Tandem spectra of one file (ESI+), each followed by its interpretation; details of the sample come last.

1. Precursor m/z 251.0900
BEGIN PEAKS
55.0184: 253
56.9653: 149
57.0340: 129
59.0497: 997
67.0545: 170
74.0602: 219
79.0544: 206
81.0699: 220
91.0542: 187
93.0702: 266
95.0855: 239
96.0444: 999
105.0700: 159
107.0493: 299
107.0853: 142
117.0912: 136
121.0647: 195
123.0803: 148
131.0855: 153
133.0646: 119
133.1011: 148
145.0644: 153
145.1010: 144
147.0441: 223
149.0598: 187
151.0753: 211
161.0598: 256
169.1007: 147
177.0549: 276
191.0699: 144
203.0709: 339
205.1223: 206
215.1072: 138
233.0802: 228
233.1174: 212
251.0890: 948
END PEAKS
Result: Neutral losses: H2O to 233.0802, C2H4O2 to 191.0699. Fragments with one fitting formula: 145.1010 C11H13+, 133.1011 C10H13+, 131.0855 C10H11+, 107.0853 C8H11+, 105.0700 C8H9+, 95.0855 C7H11+, 93.0702 C7H9+, 91.0542 C7H7+, 81.0699 C6H9+, 79.0544 C6H7+, 74.0602 C3H8NO+, 67.0545 C5H7+, 59.0497 C3H7O+, 57.0340 C3H5O+, 55.0184 C3H3O+. Formula: undetermined. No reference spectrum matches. Elutes at 145 s.

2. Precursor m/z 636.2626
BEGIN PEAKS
52.9134: 42
57.9482: 48
60.9737: 54
108.0213: 55
119.0489: 81 = C8H7O+
123.0440: 55 = C7H7O2+
137.0603: 121 = C8H9O2+
145.0618: 54
151.0392: 60 = C8H7O3+
153.0550: 373 = C8H9O3+
163.0392: 62 = C9H7O3+
167.0702: 207 = C9H11O3+
179.0711: 82 = C10H11O3+
183.0653: 110 = C9H11O4+
205.0474: 435
253.0857: 90 = C16H13O3+
295.0938: 60
311.0912: 87 = C18H15O5+
313.1051: 102
327.1234: 72 = C19H19O5+
341.1026: 351 = C19H17O6+
343.1178: 245 = C19H19O6+
355.1177: 106 = C20H19O6+
367.6914: 57
373.1288: 999 = C20H21O7+
374.1310: 208
391.1390: 89 = C20H23O8+
END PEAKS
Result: Tentatively COc1cc(C(O)C(CO)Oc2c(OC)cc(C3Oc4c(OC)cc(C(O)C(O)CO)cc4C3CO)cc2OC)ccc1O or a related isomer (C31H38O13, [M+NH4]+). Estimated probability 0.52. Elutes at 153 s.
Structure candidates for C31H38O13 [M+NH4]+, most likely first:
- 0.32 COc1cc(C(O)C(CO)Oc2c(OC)cc(C3Oc4c(OC)cc(C(O)C(O)CO)cc4C3CO)cc2OC)ccc1O
- 0.68 none of these

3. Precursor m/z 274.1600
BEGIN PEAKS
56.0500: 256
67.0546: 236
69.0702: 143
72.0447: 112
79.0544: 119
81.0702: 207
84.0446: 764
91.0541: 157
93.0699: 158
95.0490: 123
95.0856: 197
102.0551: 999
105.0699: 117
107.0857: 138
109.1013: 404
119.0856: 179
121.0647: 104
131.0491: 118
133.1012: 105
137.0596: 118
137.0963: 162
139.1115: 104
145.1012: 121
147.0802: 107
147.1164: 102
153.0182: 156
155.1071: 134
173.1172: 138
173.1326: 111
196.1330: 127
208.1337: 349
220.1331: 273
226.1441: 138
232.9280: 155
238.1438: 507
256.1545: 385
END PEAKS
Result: Fragments with one fitting formula: 155.1071 C9H15O2+, 147.1164 C11H15+, 109.1013 C8H13+, 107.0857 C8H11+, 102.0551 C4H8NO2+, 95.0856 C7H11+, 93.0699 C7H9+, 91.0541 C7H7+, 84.0446 C4H6NO+, 81.0702 C6H9+, 79.0544 C6H7+, 72.0447 C3H6NO+, 69.0702 C5H9+, 67.0546 C5H7+, 56.0500 C3H6N+. Formula: undetermined. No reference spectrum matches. Elutes at 147 s.

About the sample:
Acquired on: Q Exactive
Preparation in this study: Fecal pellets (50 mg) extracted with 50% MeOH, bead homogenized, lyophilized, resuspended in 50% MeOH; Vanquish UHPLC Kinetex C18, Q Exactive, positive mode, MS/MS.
Sample metadata: material: bedding; run type: medium control
Project: ONR RatStudy
Accession: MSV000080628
